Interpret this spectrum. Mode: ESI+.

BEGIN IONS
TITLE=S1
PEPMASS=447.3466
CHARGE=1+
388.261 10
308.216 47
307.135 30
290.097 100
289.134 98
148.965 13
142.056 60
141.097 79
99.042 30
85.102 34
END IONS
Best ion formula, uncertain: C28H47O4+. Some main peaks are unassigned, so the spectrum may be mixed. tR 6.9 min.

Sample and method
Mass spectrometer: LTQ Velos ETD
Sample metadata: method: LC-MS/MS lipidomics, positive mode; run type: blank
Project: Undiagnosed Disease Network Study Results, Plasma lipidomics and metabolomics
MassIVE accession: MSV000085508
